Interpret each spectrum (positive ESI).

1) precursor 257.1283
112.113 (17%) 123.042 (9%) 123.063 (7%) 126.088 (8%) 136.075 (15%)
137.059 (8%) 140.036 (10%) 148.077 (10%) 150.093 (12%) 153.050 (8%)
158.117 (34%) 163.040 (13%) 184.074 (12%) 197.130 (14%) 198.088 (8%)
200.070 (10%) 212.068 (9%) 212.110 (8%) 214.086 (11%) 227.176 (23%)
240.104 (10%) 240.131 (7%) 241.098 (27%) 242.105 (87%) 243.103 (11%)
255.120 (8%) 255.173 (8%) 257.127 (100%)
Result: Ion formula probably C15H17N2O2+. RT 101 s.

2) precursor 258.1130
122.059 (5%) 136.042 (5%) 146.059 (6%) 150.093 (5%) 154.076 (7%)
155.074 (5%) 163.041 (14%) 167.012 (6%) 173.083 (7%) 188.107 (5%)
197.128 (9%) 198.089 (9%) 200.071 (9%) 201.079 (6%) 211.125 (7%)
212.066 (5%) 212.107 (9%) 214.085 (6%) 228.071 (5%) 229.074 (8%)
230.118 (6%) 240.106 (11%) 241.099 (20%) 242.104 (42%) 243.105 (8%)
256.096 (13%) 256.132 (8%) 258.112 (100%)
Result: Composition C15H16NO3+; not identified further. RT 103 s.

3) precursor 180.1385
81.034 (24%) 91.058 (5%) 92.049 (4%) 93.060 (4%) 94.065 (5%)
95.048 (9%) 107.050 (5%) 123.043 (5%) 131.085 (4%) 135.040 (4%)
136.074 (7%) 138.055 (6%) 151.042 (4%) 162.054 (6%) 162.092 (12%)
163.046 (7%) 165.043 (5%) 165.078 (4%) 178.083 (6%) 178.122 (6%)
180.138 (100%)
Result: Composition C11H18NO+; not identified further. RT 104 s.

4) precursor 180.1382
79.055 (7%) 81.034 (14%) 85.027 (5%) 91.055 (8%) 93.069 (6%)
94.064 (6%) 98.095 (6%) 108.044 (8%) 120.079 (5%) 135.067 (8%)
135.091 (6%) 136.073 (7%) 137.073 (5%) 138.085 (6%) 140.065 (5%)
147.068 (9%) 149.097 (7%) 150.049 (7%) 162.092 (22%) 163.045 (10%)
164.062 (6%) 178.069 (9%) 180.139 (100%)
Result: Ion formula probably C11H18NO+. RT 106 s.

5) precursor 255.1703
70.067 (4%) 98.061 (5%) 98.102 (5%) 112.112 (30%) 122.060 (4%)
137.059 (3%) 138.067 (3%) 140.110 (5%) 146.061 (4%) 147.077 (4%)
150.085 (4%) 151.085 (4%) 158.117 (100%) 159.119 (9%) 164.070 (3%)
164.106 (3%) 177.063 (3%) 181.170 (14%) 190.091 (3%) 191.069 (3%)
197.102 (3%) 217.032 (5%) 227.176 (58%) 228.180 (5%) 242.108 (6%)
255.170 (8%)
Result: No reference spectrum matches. Ranked ion formulas (unconfirmed): C13H23N2O3+ 0.56. If C13H23N2O3+: fragments: 227.176 C12H23N2O2+, 181.170 C11H21N2+, 158.117 C8H16NO2+, 122.060 C7H8NO+, 112.112 C7H14N+. Losses from the precursor: C2H2O3 to 181.170. RT 109 s.

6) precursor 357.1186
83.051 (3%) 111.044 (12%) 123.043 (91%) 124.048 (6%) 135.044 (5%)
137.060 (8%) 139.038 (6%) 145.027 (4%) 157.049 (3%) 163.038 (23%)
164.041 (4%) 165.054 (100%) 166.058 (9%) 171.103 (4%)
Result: [M+H]+ of C16H20O9; a weak lead is O=C(CCc1ccc(O)c(O)c1)OC1CC(O)(C(=O)O)CC(O)C1O or something close to it. RT 118 s.
Fragment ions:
165.054: C9H9O3+
163.038: C9H7O3+
145.027: C9H5O2+
139.038: C7H7O3+
137.060: C8H9O2+
135.044: C8H7O2+
123.043: C7H7O2+
111.044: C6H7O2+
Candidates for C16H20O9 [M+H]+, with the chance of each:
O=C(CCc1ccc(O)c(O)c1)OC1CC(O)(C(=O)O)CC(O)C1O 36%
O=C(CCc1ccc(O)c(O)c1)OC1C(O)CC(O)(C(=O)O)CC1O (in silico) 3%
not listed 61%

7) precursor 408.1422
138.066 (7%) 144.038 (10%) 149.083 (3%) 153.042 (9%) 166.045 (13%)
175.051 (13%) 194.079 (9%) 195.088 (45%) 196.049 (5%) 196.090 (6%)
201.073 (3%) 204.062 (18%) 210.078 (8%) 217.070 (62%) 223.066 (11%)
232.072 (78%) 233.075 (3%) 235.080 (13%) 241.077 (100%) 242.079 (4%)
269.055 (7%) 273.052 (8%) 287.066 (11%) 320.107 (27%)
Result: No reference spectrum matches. Ranked ion formulas (unconfirmed): C19H26N3O3S2+ 0.19. RT 127 s.

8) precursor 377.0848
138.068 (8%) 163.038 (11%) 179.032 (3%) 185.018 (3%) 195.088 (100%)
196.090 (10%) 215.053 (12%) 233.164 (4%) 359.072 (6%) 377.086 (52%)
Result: Composition C16H18NaO9+; not identified further. A better scan would help confirm this. RT 129 s.

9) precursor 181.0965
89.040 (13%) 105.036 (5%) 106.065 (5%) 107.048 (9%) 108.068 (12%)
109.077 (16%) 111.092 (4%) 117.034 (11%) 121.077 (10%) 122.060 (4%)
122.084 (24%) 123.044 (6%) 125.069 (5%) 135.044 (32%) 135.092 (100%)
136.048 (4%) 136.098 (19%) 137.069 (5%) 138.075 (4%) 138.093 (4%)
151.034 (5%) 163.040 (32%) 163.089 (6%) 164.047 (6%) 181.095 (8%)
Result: Ion formula probably C9H13N2O2+. A better scan would help confirm this. RT 153 s.
Fragment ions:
181.095: C9H13N2O2+ precursor
135.092: C8H11N2+
135.044: C8H7O2+
123.044: C7H7O2+
122.084: C7H10N2+•
122.060: C7H8NO+
121.077: C7H9N2+
117.034: C8H5O+
111.092: C6H11N2+
109.077: C6H9N2+
108.068: C6H8N2+•
107.048: C7H7O+
106.065: C7H8N+

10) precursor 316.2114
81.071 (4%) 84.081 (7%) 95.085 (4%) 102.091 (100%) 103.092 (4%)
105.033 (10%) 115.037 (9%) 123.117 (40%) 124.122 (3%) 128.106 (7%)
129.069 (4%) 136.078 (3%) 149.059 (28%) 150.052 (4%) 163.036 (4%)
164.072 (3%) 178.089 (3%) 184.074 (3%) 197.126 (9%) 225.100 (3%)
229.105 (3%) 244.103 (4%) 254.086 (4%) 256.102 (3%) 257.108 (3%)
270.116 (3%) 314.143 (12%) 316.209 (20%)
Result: Likely formula C16H29NO5 ([M+H]+, ion C16H30NO5+). RT 155 s.
Fragment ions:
316.209: C16H30NO5+ precursor
149.059: C9H9O2+
128.106: C7H14NO+
123.117: C9H15+
105.033: C7H5O+
102.091: C5H12NO+
95.085: C7H11+
84.081: C5H10N+
Candidates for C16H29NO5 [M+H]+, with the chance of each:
COC(=O)CCC(=O)OCCN1C(C)(C)CC(O)CC1(C)C 11%
COC(=O)CCC(=O)OC1CC(C)(C)N(CCO)C(C)(C)C1 (in silico) 6%
not listed 83%

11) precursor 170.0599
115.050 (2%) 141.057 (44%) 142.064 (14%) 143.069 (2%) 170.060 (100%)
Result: Likely formula C11H7NO ([M+H]+, ion C11H8NO+). RT 160 s.
Fragment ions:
170.060: C11H8NO+ precursor
142.064: C10H8N+
141.057: C10H7N+•

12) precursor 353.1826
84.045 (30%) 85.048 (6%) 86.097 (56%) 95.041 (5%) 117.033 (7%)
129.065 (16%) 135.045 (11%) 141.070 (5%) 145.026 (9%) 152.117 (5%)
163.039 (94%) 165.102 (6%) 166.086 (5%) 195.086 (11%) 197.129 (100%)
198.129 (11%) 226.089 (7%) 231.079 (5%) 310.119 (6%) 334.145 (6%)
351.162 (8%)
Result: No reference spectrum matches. Ranked ion formulas (unconfirmed): C16H25N4O5+ 0.13. Low-mass fragments fit 141.070 C11H9+, 86.097 C5H12N+, 84.045 C4H6NO+. Often a marker: 86.097 (leucine or isoleucine immonium), 84.045 (glutamate or glutamine fragment); isomers are possible. RT 160 s.

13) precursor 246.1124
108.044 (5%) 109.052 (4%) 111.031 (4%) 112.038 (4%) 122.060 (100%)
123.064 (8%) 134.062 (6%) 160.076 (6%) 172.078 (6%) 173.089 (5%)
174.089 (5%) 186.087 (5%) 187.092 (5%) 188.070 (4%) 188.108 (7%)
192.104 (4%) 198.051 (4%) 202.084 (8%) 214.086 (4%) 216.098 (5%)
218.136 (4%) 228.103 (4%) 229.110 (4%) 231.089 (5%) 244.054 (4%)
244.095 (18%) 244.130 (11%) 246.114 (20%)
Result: Ion formula probably C14H16NO3+. RT 161 s.
Fragment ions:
246.114: C14H16NO3+ precursor
228.103: C14H14NO2+
214.086: C13H12NO2+
160.076: C10H10NO+
122.060: C7H8NO+
108.044: C6H6NO+

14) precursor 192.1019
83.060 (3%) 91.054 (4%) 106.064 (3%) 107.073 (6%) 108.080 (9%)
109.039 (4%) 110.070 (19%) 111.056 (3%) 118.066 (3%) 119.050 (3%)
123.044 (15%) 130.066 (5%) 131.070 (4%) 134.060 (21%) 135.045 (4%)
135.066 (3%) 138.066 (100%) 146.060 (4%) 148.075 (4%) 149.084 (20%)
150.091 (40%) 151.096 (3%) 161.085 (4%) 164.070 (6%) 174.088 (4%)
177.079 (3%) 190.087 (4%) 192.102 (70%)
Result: Composition C11H14NO2+; not identified further. A better scan would help confirm this. RT 163 s.

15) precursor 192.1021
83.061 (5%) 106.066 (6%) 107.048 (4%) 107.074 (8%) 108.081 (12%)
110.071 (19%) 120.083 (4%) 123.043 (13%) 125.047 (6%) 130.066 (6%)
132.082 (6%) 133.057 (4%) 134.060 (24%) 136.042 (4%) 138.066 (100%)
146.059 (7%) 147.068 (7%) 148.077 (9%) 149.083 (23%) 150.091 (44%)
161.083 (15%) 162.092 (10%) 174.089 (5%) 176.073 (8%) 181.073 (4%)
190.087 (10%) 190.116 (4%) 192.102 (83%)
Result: Composition C11H14NO2+; not identified further. A better scan would help confirm this. RT 166 s.

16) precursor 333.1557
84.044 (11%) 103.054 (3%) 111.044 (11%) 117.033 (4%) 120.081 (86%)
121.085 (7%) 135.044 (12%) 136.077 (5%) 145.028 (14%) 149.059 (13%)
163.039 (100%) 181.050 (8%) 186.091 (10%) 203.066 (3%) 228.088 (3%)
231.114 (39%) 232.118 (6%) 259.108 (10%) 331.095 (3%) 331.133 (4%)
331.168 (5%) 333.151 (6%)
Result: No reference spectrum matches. Ranked ion formulas (unconfirmed): C16H21N4O4+ 0.28. Low-mass fragments fit 120.081 C8H10N+, 111.044 C6H7O2+, 84.044 C4H6NO+. Often a marker: 120.081 (phenylalanine immonium); isomers are possible. RT 168 s.

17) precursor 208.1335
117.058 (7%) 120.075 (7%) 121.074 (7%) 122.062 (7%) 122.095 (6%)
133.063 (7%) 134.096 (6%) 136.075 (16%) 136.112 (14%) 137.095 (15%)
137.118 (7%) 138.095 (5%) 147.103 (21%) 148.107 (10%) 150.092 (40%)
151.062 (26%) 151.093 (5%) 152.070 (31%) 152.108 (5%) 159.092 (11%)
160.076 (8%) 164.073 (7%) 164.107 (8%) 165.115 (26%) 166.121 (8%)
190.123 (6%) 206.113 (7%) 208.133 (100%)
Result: Composition C12H18NO2+; not identified further. RT 168 s.

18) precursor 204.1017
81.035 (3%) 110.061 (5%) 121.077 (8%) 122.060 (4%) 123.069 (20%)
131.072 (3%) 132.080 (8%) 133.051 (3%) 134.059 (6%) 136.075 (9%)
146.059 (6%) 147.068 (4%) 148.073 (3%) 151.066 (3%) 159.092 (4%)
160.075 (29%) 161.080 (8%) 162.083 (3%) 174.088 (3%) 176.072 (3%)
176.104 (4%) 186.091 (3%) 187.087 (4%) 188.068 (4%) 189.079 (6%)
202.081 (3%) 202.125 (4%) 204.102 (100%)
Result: Likely formula C12H13NO2 ([M+H]+, ion C12H14NO2+). RT 168 s.

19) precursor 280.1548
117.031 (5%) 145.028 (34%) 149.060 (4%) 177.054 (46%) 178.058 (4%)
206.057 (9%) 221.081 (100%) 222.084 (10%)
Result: [M]+ of C15H22NO4, probably Feruloylcholine, COc1cc(C=CC(=O)OCC[N+](C)(C)C)ccc1O. RT 171 s.
Fragment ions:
221.081: C12H13O4+ from *CCOC(=O)C=Cc1ccc(O)c(OC)c1
177.054: C10H9O3+ feruloyl acylium
149.060: C9H9O2+ from *C=Cc1ccc(O)c(OC)c1
145.028: C9H5O2+
Candidates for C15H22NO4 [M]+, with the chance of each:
Feruloylcholine, COc1cc(C=CC(=O)OCC[N+](C)(C)C)ccc1O 76%
COc1ccc(C=CC(=O)OCC[N+](C)(C)C)cc1O 5%
not listed 19%

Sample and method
Source given for the study: food metagenome
Acquired on: maXis
Preparation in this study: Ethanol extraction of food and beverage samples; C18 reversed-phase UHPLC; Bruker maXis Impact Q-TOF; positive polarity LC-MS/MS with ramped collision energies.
Sample: extract: ethanol; material: food and beverage; method: C18 RP-UHPLC, Bruker maXis Impact Q-TOF, positive mode LC-MS/MS
Data set: Global Foodomics dataset 3500
Accession: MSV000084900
